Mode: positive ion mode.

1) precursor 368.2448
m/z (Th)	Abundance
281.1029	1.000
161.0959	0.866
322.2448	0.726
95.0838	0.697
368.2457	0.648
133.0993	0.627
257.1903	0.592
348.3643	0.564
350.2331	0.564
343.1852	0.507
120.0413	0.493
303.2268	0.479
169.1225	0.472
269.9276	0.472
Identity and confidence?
Best ion formula, uncertain: C20H34NO5+. Elutes at 386 s.

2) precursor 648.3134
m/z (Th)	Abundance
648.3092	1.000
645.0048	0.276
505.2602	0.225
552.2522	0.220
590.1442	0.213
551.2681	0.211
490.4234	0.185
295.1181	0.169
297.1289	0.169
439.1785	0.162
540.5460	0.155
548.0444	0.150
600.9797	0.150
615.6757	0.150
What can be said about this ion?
C31H43N7NaO7+; most likely C31H43N7O7 as [M+Na]+. No structure assigned. Another ion of the same compound would help confirm this. Estimated probability 0.86. Elutes at 394 s.

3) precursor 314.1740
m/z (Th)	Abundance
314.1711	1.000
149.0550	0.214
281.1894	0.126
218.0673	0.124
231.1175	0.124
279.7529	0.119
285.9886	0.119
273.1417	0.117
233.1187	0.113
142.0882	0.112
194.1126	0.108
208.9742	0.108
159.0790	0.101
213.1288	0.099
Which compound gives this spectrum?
Best ion formula, uncertain: C17H25NNaO3+. Another ion of the same compound would help confirm this. Elutes at 464 s.

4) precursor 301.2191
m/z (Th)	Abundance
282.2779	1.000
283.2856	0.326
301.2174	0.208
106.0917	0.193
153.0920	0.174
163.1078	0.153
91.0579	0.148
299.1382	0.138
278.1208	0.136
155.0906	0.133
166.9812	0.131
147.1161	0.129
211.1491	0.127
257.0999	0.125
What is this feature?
No confident formula. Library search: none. Elutes at 496 s.

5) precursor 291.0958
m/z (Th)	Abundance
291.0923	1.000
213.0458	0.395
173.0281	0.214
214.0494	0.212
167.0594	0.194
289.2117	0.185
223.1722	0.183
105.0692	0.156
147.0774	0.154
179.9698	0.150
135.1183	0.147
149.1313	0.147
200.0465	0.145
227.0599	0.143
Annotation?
Neutral losses: C6H6 to 213.0458. No confident formula. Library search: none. Elutes at 508 s.

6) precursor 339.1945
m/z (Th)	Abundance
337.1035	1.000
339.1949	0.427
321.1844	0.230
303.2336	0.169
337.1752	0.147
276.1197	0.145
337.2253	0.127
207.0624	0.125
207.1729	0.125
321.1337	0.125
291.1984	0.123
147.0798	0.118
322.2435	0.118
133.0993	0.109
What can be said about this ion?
Neutral losses: H2O to 321.1844. No confident formula. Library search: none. Elutes at 514 s.

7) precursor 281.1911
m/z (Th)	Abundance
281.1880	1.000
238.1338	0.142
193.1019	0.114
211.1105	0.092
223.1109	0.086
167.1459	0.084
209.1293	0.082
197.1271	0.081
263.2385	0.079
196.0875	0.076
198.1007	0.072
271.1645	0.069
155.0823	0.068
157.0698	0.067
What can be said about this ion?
Best ion formula, uncertain: C20H25O+. Elutes at 580 s.

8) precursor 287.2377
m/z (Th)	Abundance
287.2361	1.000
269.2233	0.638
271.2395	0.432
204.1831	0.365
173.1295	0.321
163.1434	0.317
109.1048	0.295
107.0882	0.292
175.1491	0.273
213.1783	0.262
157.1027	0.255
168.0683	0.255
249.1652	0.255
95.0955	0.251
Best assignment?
Best ion formula, uncertain: C20H31O+. Some main peaks are unassigned, so the spectrum may be mixed. Elutes at 650 s.

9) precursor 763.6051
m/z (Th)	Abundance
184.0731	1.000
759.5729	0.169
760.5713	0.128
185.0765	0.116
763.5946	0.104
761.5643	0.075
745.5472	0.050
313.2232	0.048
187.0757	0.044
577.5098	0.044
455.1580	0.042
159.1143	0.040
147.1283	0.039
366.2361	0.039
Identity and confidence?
C41H84N2O8P+; most likely C41H80NO8P as [M+NH4]+. No structure assigned. Estimated probability 0.74. Elutes at 725 s.
Assigned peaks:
m/z 159.1143 C7H15N2O2+
m/z 187.0757 C12H11O2+
m/z 763.5946 C41H84N2O8P+ (precursor)

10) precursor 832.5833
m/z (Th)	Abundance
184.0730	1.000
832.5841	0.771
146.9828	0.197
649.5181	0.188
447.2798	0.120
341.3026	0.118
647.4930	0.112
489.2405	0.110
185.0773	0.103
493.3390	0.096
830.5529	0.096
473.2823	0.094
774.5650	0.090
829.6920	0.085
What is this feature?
Tentatively the lipid PC 40:7 (C48H82NO8P, [M+H]+). Estimated probability 0.57. Elutes at 744 s.
Assigned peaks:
m/z 146.9828 C4H4O4P+
m/z 184.0730 C5H15NO4P+
m/z 341.3026 C21H41O3+
m/z 473.2823 C28H42O4P+
m/z 489.2405 C27H38O6P+
m/z 832.5841 C48H83NO8P+ (precursor)

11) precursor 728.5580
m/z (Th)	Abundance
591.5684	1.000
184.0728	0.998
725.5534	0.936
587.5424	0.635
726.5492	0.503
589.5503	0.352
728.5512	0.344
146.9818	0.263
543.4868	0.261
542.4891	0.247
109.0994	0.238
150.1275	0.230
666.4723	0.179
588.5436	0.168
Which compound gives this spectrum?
Best ion formula, uncertain: C41H79NO7P+. A better scan would help confirm this. Estimated probability 0.73. Elutes at 750 s.
Assigned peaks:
m/z 109.0994 C8H13+
m/z 150.1275 C10H16N+
m/z 184.0728 C5H15NO4P+
m/z 542.4891 C36H64NO2+
m/z 587.5424 C39H71O3+
m/z 728.5512 C41H79NO7P+ (precursor)

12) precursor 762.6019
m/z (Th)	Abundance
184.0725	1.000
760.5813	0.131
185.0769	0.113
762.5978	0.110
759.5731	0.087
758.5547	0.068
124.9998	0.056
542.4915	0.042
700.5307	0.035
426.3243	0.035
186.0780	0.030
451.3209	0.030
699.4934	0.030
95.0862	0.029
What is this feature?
Probably PC 34:0, C42H84NO8P, as [M+H]+. Estimated probability 0.85. Elutes at 758 s.
Assigned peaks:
m/z 124.9998 C2H6O4P+
m/z 184.0725 C5H15NO4P+
m/z 762.5978 C42H85NO8P+ (precursor)

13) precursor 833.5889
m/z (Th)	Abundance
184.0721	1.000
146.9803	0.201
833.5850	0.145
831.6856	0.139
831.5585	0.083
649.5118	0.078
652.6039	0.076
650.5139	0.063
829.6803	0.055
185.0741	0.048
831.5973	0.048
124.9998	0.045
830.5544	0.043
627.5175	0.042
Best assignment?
Tentatively the lipid PC 40:7 (C48H82NO8P, [M+H]+). The selected precursor is its M+1 isotope peak. Estimated probability 0.58. Elutes at 763 s.

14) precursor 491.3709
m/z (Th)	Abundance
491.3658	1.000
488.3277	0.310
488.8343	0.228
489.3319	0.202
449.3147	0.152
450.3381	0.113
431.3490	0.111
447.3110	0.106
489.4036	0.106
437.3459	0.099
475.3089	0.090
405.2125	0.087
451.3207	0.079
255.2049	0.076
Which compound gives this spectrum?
Neutral losses: C2H4O2 to 431.3490. No confident formula. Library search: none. Elutes at 789 s.

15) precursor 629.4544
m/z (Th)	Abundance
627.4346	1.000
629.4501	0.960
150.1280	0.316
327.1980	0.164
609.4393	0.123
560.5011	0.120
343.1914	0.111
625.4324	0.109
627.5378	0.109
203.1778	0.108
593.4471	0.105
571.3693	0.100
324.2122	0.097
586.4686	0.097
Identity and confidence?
Neutral losses: HF to 609.4393. Fragments with one fitting formula: 150.1280 C10H16N+. No confident formula. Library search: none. Elutes at 811 s.

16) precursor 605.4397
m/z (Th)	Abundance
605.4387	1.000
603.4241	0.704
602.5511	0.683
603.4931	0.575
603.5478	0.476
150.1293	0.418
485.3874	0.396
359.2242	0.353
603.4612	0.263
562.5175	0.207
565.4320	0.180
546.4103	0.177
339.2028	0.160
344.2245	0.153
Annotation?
No confident formula. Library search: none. Elutes at 811 s.

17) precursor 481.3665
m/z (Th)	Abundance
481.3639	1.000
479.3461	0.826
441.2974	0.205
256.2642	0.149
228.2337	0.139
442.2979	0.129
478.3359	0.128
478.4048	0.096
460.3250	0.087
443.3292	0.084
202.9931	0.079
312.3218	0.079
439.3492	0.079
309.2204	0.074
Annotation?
Ranked ion formulas (unconfirmed): C27H49N2O5+, score 0.44. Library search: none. Elutes at 819 s.

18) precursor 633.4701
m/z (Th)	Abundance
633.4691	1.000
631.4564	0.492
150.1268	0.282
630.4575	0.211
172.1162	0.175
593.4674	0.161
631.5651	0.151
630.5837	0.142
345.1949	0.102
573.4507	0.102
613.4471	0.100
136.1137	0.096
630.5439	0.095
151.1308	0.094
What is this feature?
Fragments with one fitting formula: 136.1137 C9H14N+. No confident formula. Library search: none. Elutes at 823 s.

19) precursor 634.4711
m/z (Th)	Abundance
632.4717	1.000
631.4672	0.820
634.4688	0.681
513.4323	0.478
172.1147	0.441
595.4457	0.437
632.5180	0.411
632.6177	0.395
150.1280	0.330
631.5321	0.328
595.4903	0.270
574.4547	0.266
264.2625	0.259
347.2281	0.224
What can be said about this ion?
Fragments with one fitting formula: 150.1280 C10H16N+. No confident formula. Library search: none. Elutes at 826 s.

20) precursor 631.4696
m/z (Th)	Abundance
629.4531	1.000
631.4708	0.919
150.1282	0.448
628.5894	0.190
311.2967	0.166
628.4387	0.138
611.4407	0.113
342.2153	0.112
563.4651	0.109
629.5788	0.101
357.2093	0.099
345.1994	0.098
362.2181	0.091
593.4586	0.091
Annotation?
Fragments with one fitting formula: 150.1282 C10H16N+. No confident formula. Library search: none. Elutes at 847 s.

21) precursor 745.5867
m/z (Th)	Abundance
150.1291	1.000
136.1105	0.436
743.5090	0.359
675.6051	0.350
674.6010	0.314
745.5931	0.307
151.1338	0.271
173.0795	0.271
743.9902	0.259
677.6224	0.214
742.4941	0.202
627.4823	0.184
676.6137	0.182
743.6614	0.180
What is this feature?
Fragments with one fitting formula: 150.1291 C10H16N+. No confident formula. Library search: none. Elutes at 849 s.

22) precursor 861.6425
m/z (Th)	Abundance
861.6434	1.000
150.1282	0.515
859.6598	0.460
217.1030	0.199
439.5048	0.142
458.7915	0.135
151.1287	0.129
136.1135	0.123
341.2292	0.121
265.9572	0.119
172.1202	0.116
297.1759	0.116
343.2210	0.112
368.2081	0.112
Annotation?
Fragments with one fitting formula: 150.1282 C10H16N+, 136.1135 C9H14N+. No confident formula. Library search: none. Elutes at 857 s.

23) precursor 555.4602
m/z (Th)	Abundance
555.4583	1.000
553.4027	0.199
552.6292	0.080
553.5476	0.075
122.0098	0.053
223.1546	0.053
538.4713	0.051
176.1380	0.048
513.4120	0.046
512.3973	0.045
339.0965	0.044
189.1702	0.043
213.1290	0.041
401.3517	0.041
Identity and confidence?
Neutral losses: C3H6 to 513.4120. No confident formula. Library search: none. Elutes at 860 s.

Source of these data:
Source given for the study: mixed oral bacterial isolates
Mass spectrometer: maXis
Preparation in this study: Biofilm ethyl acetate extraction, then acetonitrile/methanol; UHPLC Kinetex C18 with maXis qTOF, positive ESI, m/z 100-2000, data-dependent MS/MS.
Material: biofilm extract
Title: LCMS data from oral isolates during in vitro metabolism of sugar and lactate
Keywords: oral bacteria
Accession: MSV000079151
